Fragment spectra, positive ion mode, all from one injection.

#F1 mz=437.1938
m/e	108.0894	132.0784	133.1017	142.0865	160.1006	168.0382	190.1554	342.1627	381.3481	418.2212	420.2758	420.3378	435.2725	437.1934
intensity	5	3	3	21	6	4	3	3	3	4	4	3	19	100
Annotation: Tentative composition C24H30NaO6+. A better scan would help confirm this. RT 5.8 min.

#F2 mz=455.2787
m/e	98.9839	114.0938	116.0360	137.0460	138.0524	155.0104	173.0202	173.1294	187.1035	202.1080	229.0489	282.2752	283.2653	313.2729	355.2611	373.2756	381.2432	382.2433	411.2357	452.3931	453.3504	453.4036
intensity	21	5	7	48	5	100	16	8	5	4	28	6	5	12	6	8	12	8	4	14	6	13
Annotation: Tentatively the lipid LPG O-15:1 (C21H43O8P, [M+H]+). A better scan would help confirm this. RT 6.7 min.
Fragment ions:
- m/z 98.9839 H4O4P+
- m/z 155.0104 C3H8O5P+
- m/z 173.0202 C3H10O6P+
- m/z 313.2729 C19H37O3+ (C2H7O5P lost)
- m/z 355.2611 C17H40O5P+ (C4H4O3 lost)

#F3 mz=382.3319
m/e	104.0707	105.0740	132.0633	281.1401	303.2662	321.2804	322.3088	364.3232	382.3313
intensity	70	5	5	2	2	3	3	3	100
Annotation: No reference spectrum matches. Formula candidates: C23H44NO3+ (48% of fragment height). The first would be C23H43NO3 as [M+H]+. Fragments with one fitting formula: 104.0707 C4H10NO2+. RT 6.6 min.

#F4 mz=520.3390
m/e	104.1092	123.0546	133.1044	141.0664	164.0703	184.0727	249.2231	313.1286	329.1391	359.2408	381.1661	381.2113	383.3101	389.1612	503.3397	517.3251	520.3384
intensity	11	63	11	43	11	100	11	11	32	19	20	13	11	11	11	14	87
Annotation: Probably LPC 18:2, C26H50NO7P, as [M+H]+. RT 6.5 min.

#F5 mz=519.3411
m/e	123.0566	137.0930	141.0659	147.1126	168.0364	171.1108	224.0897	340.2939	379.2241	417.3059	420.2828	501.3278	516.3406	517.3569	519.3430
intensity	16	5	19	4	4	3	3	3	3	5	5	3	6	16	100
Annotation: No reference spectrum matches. No confident formula. Fragments with one fitting formula: 147.1126 C6H15N2O2+, 141.0659 C6H9N2O2+. RT 5.8 min.

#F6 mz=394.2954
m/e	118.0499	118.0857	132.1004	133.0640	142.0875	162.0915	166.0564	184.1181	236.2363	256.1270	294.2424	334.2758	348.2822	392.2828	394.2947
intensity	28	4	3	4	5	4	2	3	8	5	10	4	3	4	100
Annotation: Tentative composition C23H40NO4+. RT 5.8 min.
Fragment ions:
- m/z 118.0499 C4H8NO3+
- m/z 118.0857 C5H12NO2+
- m/z 133.0640 C9H9O+
- m/z 162.0915 C10H12NO+
- m/z 236.2363 C16H30N+ (C7H10O4 lost)
- m/z 294.2424 C18H32NO2+ (C5H8O2 lost)
- m/z 394.2947 C23H40NO4+ precursor

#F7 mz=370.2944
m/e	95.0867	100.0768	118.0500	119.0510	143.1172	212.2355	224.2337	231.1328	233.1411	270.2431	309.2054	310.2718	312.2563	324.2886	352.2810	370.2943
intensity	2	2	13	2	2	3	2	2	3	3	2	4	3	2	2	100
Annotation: The ion is C21H40NO4+. RT 5.9 min.

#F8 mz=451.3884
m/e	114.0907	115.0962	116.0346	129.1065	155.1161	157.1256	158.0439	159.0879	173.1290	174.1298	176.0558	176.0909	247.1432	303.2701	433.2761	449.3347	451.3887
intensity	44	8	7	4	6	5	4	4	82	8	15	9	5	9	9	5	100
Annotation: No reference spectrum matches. Formula candidates: C27H51N2O3+ (39% of fragment height). Fragments with one fitting formula: 116.0346 C4H6NO3+. RT 6.5 min.

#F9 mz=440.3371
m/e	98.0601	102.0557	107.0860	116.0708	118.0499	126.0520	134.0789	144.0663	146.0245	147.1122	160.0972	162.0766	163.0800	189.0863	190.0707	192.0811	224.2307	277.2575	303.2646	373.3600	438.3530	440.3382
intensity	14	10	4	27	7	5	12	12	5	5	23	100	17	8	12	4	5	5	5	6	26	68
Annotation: Tentatively the lipid FA 19:1 amide of aminoadipate (C25H45NO5, [M+H]+). RT 6.7 min.
Fragment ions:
- m/z 98.0601 C5H8NO+
- m/z 102.0557 C4H8NO2+
- m/z 107.0860 C8H11+
- m/z 116.0708 C5H10NO2+
- m/z 118.0499 C4H8NO3+
- m/z 144.0663 C6H10NO3+
- m/z 160.0972 C7H14NO3+
- m/z 162.0766 C6H12NO4+
- m/z 190.0707 C7H12NO5+
- m/z 440.3382 C25H46NO5+ precursor

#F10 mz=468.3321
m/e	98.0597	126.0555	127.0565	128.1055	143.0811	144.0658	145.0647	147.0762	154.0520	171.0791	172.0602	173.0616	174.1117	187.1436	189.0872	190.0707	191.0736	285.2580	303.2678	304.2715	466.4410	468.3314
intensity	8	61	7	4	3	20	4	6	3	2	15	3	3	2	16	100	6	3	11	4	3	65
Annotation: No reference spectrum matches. No confident formula. Fragments with one fitting formula: 147.0762 C5H11N2O3+, 144.0658 C6H10NO3+, 126.0555 C6H8NO2+. RT 6.7 min.

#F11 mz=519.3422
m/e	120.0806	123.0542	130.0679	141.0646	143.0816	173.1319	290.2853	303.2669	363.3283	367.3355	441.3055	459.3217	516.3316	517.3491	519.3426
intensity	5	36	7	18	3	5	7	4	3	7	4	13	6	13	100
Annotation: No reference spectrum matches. No confident formula. Precursor loses C2H4O2 to 459.3217. Fragments with one fitting formula: 173.1319 C13H17+, 143.0816 C6H11N2O2+, 120.0806 C8H10N+. RT 5.8 min.

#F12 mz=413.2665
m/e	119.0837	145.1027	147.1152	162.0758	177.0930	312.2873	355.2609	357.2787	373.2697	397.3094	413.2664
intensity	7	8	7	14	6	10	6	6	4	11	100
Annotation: Likely formula C24H38O4 ([M+Na]+, ion C24H38NaO4+). RT 6.1 min.

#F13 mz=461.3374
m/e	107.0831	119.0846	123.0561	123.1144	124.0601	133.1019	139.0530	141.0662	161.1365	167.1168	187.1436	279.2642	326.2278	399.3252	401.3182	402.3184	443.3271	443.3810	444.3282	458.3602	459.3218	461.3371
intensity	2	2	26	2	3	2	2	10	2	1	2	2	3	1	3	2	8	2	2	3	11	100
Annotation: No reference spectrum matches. No confident formula. Precursor loses H2O to 443.3271. Fragments with one fitting formula: 133.1019 C10H13+, 119.0846 C9H11+. RT 6.9 min.

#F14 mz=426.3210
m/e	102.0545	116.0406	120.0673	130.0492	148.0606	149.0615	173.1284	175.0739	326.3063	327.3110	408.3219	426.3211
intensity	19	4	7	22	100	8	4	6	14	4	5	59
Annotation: Tentatively the lipid FA 19:1 amide of glutamic acid (C24H43NO5, [M+H]+). RT 6.6 min.
Fragment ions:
- m/z 102.0545 C4H8NO2+
- m/z 130.0492 C5H8NO3+
- m/z 148.0606 C5H10NO4+
- m/z 326.3063 C20H40NO2+ (C4H4O3 lost)
- m/z 426.3211 C24H44NO5+ precursor

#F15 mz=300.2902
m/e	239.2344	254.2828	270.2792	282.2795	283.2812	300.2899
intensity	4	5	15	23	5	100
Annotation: Likely formula C18H37NO2 ([M+H]+, ion C18H38NO2+). RT 6.8 min.
Fragment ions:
- m/z 270.2792 C17H36NO+ (CH2O lost)
- m/z 282.2795 C18H36NO+ (H2O lost)
- m/z 300.2899 C18H38NO2+ precursor

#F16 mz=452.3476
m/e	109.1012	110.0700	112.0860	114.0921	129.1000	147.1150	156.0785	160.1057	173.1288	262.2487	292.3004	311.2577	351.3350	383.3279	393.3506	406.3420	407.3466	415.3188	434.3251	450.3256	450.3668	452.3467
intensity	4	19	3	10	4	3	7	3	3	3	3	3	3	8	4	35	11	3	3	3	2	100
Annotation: Tentative composition C25H46N3O4+. RT 5.9 min.
Fragment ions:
- m/z 109.1012 C8H13+
- m/z 112.0860 C5H10N3+
- m/z 114.0921 C6H12NO+
- m/z 173.1288 C8H17N2O2+
- m/z 262.2487 C13H32N3O2+ (C12H14O2 lost)
- m/z 292.3004 C20H38N+ (C5H8N2O4 lost)
- m/z 311.2577 C19H35O3+ (C6H11N3O lost)
- m/z 351.3350 C22H43N2O+ (C3H3NO3 lost)
- m/z 383.3279 C22H43N2O3+ (C3H3NO lost)
- m/z 406.3420 C24H44N3O2+ (CH2O2 lost)
- m/z 452.3467 C25H46N3O4+ precursor
Chance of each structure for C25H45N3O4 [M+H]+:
- CCCCCCCCCCCCCCCCC(O)CC(=O)NC(Cc1cnc[nH]1)C(=O)O (in silico) (20%)
- not listed (80%)

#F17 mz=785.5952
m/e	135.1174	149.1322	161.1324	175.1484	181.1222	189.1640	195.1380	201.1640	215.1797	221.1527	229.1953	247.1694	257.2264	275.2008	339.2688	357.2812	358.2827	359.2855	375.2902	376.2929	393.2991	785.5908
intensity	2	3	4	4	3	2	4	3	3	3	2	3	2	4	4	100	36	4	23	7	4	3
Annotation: The ion is C48H81O8+. RT 5.9 min.

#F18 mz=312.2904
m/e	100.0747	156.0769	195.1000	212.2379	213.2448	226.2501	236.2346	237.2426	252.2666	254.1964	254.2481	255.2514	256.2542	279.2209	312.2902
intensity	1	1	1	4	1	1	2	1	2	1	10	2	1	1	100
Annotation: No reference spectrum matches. Formula candidates: C19H38NO2+ (34% of fragment height). RT 5.8 min.

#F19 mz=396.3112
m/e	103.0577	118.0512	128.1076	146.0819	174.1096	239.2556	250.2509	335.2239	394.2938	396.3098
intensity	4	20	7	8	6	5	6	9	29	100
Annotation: Tentative composition C23H42NO4+. RT 6.4 min.

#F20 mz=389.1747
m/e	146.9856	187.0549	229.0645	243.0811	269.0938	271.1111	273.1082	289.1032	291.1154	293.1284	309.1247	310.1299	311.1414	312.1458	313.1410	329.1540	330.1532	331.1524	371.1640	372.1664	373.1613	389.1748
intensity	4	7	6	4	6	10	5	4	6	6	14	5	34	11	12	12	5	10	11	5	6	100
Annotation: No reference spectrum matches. No confident formula. Precursor loses H2O to 371.1640, C2H4O2 to 329.1540. RT 6.6 min.

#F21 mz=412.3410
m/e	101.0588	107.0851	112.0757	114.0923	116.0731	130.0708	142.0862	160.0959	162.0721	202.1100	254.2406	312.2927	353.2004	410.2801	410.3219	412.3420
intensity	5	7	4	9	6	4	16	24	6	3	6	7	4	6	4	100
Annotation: Tentative composition C24H46NO4+. A better scan would help confirm this. RT 5.9 min.
Fragment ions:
- m/z 101.0588 C5H9O2+
- m/z 107.0851 C8H11+
- m/z 112.0757 C6H10NO+
- m/z 142.0862 C7H12NO2+
- m/z 160.0959 C7H14NO3+
- m/z 412.3420 C24H46NO4+ precursor

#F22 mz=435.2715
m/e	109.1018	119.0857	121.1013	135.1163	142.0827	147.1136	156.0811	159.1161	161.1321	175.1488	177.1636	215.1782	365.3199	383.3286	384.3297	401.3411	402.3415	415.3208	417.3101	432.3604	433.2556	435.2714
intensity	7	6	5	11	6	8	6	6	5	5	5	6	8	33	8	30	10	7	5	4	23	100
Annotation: Tentative composition C23H40NaO6+. This spectrum alone may not be enough to confirm it. RT 5.8 min.

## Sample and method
Organism or sample type: Homo sapiens
Instrument: maXis
Study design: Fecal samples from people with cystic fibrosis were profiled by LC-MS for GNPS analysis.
Material: feces
Clinical group: cystic fibrosis
Data set: CF Fecal study
MassIVE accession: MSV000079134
